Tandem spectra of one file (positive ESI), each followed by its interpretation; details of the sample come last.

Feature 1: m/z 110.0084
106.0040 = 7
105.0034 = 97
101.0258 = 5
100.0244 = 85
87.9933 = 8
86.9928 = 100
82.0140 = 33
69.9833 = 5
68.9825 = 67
Probably not a sample metabolite as such: magnesium adduct ion, MgC3H4NO2+. Observed at 14 s.

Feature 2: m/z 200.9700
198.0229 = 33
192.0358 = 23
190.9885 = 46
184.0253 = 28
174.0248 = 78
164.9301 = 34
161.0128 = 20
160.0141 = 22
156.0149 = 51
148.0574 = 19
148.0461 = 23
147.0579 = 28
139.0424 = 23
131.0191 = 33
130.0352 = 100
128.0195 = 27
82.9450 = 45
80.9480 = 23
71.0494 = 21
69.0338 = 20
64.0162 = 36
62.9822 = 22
Reads as inorganic or metal-containing ion. A better scan would help confirm this. Observed at 14 s.

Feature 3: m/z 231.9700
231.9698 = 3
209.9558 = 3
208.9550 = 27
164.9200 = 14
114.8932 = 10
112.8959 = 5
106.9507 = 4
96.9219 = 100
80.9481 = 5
Reads as inorganic or metal-containing ion. Observed at 14 s.

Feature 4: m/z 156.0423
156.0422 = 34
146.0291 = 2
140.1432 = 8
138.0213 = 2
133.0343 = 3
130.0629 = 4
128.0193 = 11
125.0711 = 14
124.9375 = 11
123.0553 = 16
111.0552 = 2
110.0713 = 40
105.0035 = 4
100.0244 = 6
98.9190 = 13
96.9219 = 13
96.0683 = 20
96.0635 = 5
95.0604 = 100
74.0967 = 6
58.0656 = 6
Best ion formula, uncertain: C3H11NO4P+. A better scan would help confirm this. Observed at 14 s.

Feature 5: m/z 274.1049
274.1051 = 22 "C13H17NNaO4+ (precursor)"
227.0509 = 4
215.9658 = 2
215.0317 = 8 "C10H8NaO4+ (loss of C3H9N)"
206.0721 = 4
205.0686 = 25
187.0370 = 6 "C9H8NaO3+ (loss of C4H9NO)"
172.0452 = 3
171.0420 = 100 "C9H8NaO2+"
170.9433 = 18
112.8956 = 2
96.9218 = 3
Best ion formula, uncertain: C13H17NNaO4+. Observed at 16 s.

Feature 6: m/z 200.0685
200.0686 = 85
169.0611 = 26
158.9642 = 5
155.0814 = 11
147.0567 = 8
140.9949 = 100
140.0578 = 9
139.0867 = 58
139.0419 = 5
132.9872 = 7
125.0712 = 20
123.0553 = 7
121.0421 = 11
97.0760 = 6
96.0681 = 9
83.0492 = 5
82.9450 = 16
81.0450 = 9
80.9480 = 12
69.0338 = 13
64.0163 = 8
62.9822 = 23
Ion formula C7H15KNO3+; adduct and structure open. This ion alone may not settle the call. Observed at 17 s.

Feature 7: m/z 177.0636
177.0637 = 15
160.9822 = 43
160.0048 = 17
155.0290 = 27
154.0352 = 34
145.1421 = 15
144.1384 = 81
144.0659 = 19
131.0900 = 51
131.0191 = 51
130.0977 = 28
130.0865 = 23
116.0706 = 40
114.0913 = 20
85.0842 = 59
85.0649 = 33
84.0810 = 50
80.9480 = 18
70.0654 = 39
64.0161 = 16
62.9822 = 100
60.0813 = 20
Ion formula C7H10N2NaO2+; adduct and structure open. A better scan would help confirm this. Much of the strong signal is not assigned to this ion. Observed at 17 s.

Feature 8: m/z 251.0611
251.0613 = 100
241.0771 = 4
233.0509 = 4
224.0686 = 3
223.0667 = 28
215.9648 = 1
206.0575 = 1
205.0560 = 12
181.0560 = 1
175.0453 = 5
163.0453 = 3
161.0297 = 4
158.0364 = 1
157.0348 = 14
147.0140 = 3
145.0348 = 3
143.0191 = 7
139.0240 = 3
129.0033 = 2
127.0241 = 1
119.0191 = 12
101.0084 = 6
Mass differences fit H2O to 233.0509, CO to 223.0667, CH2O2 to 205.0560, C5H8O4 to 119.0191. No formula scored well. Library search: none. Observed at 18 s.

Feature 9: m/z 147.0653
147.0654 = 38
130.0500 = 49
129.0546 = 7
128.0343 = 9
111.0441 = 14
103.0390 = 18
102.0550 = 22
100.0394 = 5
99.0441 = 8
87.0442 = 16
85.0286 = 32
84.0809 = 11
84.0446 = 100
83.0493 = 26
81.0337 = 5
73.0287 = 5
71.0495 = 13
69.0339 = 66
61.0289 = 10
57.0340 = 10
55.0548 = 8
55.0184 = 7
Mass differences fit 2 H2O to 111.0441, C2H4O2 to 87.0442, CH2O2 + H2O to 83.0493. Low-mass fragments fit 103.0390 C4H7O3+, 102.0550 C4H8NO2+, 87.0442 C4H7O2+, 85.0286 C4H5O2+, 84.0809 C5H10N+, 84.0446 C4H6NO+, 73.0287 C3H5O2+, 69.0339 C4H5O+, 61.0289 C2H5O2+, 57.0340 C3H5O+, 55.0548 C4H7+, 55.0184 C3H3O+. Possible markers: 84.0446 (glutamate or glutamine fragment). No formula scored well. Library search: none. Observed at 19 s.

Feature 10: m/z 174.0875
174.0876 = 13 "C6H12N3O3+ (precursor)"
130.0865 = 7
128.0707 = 2
115.0584 = 3
114.0551 = 100 "C5H8NO2+ (loss of CH4N2O)"
85.0650 = 2
84.0809 = 7 "C5H10N+ (loss of CH2N2O3)"
71.0495 = 4 "C4H7O+"
70.0655 = 24 "C4H8N+"
60.0561 = 4
Tentatively 2-oxoarginine, N=C(N)NCCCC(=O)C(=O)O (C6H11N3O3, [M+H]+). Likely class: Carboxylic acids and derivatives. Observed at 19 s.
Chance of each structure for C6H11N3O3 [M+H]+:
- 2-oxoarginine, N=C(N)NCCCC(=O)C(=O)O (0.69)
- not listed (0.31)

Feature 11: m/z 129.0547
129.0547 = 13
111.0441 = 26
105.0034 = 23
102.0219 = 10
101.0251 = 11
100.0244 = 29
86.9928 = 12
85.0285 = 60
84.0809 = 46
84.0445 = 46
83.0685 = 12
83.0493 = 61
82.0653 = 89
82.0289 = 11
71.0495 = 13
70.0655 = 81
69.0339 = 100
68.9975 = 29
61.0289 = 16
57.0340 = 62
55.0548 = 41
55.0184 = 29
Mass differences fit H2O to 111.0441, CH2O2 to 83.0493, C2H4O2 to 69.0339, C2H2O3 to 55.0548. Low-mass fragments fit 85.0285 C4H5O2+, 84.0445 C4H6NO+, 82.0289 C4H4NO+, 69.0339 C4H5O+, 61.0289 C2H5O2+, 57.0340 C3H5O+, 55.0548 C4H7+, 55.0184 C3H3O+. Possible markers: 84.0445 (glutamate or glutamine fragment). No formula scored well. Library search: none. Observed at 19 s.

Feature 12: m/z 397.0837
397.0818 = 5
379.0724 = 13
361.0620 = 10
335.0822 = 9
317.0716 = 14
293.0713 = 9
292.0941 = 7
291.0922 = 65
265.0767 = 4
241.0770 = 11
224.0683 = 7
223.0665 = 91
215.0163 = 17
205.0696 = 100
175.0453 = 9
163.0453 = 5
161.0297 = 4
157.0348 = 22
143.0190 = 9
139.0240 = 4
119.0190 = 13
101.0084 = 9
Mass differences fit H2O to 379.0724. Candidate ion formulas, none certain: C18H16F3N2O3S+, score 0.27; C11H17N4O12+, score 0.25. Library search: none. Observed at 21 s.

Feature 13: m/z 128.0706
128.0707 = 46 "C6H10NO2+ (precursor)"
123.0140 = 3
118.0350 = 8
111.0442 = 3
109.0285 = 5
105.0034 = 17
100.0392 = 6 "C4H6NO2+ (loss of C2H4)"
100.0244 = 26
87.0078 = 10
86.9929 = 9
85.0286 = 8 "C4H5O2+ (loss of C2H5N)"
83.0493 = 8 "C5H7O+ (loss of CH3NO)"
82.0653 = 82 "C5H8N+ (loss of CH2O2)"
82.0289 = 18 "C4H4NO+ (loss of C2H6O)"
82.0140 = 5
72.0447 = 3
69.0338 = 13 "C4H5O+ (loss of C2H5NO)"
68.9975 = 100 "C3HO2+ (loss of C3H9N)"
57.0340 = 8 "C3H5O+ (loss of C3H5NO)"
56.0500 = 5 "C3H6N+ (loss of C3H4O2)"
55.0548 = 10 "C4H7+ (loss of C2H3NO2)"
55.0184 = 5 "C3H3O+ (loss of C3H7NO)"
C6H10NO2+; most likely C6H9NO2 as [M+H]+. No structure assigned. Observed at 21 s.

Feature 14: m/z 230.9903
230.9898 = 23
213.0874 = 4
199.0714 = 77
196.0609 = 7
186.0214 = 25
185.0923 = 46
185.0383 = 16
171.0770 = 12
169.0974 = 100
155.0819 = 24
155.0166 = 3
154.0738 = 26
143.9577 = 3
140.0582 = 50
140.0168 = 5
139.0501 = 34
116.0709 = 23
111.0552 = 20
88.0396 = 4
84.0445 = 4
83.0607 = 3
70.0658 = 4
Ion formula C6H8KO7+; adduct and structure open. This ion alone may not settle the call. Much of the strong signal is not assigned to this ion. Observed at 21 s.

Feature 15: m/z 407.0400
389.0203 = 4
371.0103 = 3
301.0401 = 5 "C8H13O12+"
283.0295 = 4 "C8H11O11+"
257.0507 = 9 "C7H13O10+"
239.0402 = 13 "C7H11O9+"
229.0560 = 5 "C6H13O9+"
215.0166 = 100 "C6H8NaO7+"
213.0610 = 18 "C6H13O8+"
211.0455 = 6 "C6H11O8+"
201.0609 = 4
195.0504 = 18 "C6H11O7+"
189.0246 = 8 "C3H9O9+"
187.0451 = 4 "C4H11O8+"
185.0660 = 14 "C5H13O7+"
171.0504 = 3
163.0453 = 3
157.0712 = 4
145.0347 = 21
127.0239 = 3
119.0191 = 6
117.0397 = 6
Likely Citric acid, O=C(O)CC(O)(CC(=O)O)C(=O)O (C6H8O7, [2M+Na]+). This ion alone may not settle the call. Observed at 21 s.

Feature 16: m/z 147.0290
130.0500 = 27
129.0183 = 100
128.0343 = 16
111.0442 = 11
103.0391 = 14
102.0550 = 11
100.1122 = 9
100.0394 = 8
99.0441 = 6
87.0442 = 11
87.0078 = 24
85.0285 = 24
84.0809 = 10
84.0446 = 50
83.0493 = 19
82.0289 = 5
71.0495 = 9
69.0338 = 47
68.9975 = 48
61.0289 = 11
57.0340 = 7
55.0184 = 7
Mass differences fit H2O to 129.0183, CO2 to 103.0391, C2H4O2 to 87.0078, C3H2O3 to 61.0289. Low-mass fragments fit 103.0391 C4H7O3+, 87.0442 C4H7O2+, 87.0078 C3H3O3+, 85.0285 C4H5O2+, 84.0446 C4H6NO+, 82.0289 C4H4NO+, 61.0289 C2H5O2+, 57.0340 C3H5O+, 55.0184 C3H3O+. Possible markers: 84.0446 (glutamate or glutamine fragment). No formula scored well. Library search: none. Observed at 22 s.

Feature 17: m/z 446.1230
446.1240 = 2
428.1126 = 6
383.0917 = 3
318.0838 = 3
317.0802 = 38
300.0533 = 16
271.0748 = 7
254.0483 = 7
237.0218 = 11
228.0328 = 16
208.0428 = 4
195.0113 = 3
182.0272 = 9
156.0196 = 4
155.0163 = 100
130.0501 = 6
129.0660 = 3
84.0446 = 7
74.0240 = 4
Mass differences fit C5H7NO3 to 317.0802. Candidate ion formulas, none certain: C17H24N3O9S+, score 0.59. If right, neutral C17H23N3O9S, [M+H]+. If C17H24N3O9S+: fragments: 428.1126 C17H22N3O8S+, 317.0802 C12H17N2O6S+, 300.0533 C12H14NO6S+, 271.0748 C11H15N2O4S+, 254.0483 C11H12NO4S+, 237.0218 C11H9O4S+, 228.0328 C9H10NO4S+, 208.0428 C10H10NO2S+, 182.0272 C8H8NO2S+, 155.0163 C7H7O2S+, 130.0501 C5H8NO3+, 84.0446 C4H6NO+. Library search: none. Observed at 22 s.

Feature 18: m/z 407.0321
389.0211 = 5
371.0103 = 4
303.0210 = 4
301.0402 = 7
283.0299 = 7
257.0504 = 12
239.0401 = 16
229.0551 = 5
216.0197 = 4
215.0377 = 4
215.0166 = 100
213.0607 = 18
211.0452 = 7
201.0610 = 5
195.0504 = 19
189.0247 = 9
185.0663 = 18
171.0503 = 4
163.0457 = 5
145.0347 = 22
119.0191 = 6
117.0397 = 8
Candidate ion formulas, none certain: C12H15N4O8S2+, score 0.44; C11H11N4O13+, score 0.11. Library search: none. Observed at 23 s.

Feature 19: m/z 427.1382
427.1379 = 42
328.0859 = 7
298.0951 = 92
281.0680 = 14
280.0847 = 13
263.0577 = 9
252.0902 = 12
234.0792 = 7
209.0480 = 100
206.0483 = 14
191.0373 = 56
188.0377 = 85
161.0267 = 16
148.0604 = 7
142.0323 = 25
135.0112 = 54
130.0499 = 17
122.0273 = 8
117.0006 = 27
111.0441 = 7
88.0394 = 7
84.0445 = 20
Mass differences fit C5H7NO3 to 298.0951. Candidate ion formulas, none certain: C15H27N2O10S+, score 0.54. If right, neutral C15H26N2O10S, [M+H]+. If C15H27N2O10S+: fragment formulas: 328.0859 C14H18NO6S+, 298.0951 C10H20NO7S+, 281.0680 C10H17O7S+, 280.0847 C10H18NO6S+, 263.0577 C10H15O6S+, 252.0902 C9H18NO5S+, 234.0792 C9H16NO4S+, 209.0480 C7H13O5S+, 206.0483 C7H12NO4S+, 191.0373 C7H11O4S+, 188.0377 C7H10NO3S+, 161.0267 C6H9O3S+, 148.0604 C5H10NO4+, 142.0323 C6H8NOS+, 135.0112 C4H7O3S+, 130.0499 C5H8NO3+, 122.0273 C3H8NO2S+, 117.0006 C4H5O2S+, 111.0441 C6H7O2+, 88.0394 C3H6NO2+, 84.0445 C4H6NO+. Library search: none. Observed at 23 s.

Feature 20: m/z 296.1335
261.0968 = 9 "C11H17O7+ (loss of H2O + NH3)"
244.0898 = 6
243.0864 = 100 "C11H15O6+ (loss of 2 H2O + NH3)"
225.0760 = 19 "C11H13O5+ (loss of H9NO3)"
215.0917 = 9 "C10H15O5+ (loss of CH7NO3)"
213.0760 = 3
197.0810 = 30 "C10H13O4+ (loss of CH9NO4)"
195.0654 = 3
187.0602 = 12 "C8H11O5+"
169.0497 = 32 "C8H9O4+"
167.0704 = 3
151.0392 = 11 "C8H7O3+"
141.0547 = 38 "C7H9O3+"
123.0441 = 27 "C7H7O2+"
113.0598 = 3
103.0391 = 4
95.0492 = 8 "C6H7O+"
81.0337 = 8 "C5H5O+"
57.0340 = 3
A weak lead: MG 8:2;O4, C11H18O8, [M+NH4]+. Observed at 24 s.

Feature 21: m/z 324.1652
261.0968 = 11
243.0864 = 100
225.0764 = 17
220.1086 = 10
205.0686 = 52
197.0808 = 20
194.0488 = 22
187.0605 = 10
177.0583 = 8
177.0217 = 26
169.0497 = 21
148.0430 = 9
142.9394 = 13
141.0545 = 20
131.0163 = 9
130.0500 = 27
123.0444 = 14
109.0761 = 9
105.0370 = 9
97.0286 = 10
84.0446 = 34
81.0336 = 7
Low-mass fragments fit 130.0500 C5H8NO3+, 109.0761 C6H9N2+, 84.0446 C4H6NO+. Possible markers: 84.0446 (glutamate or glutamine fragment). No formula scored well. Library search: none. Observed at 24 s.

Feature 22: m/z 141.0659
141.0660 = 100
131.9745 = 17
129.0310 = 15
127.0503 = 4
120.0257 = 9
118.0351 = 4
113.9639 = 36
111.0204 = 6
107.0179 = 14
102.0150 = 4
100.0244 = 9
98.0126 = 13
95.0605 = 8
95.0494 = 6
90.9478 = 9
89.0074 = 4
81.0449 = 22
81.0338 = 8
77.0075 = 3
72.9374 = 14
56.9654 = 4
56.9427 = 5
C6H9N2O2+; most likely C6H8N2O2 as [M+H]+. No structure assigned. Observed at 27 s.

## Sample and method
Source given for the study: environmental samples
Mass spectrometer: Q Exactive
Preparation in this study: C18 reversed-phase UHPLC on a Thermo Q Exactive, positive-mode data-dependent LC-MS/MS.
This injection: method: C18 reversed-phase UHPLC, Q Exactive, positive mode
Project: EMP 500 Metabolomics
Keywords: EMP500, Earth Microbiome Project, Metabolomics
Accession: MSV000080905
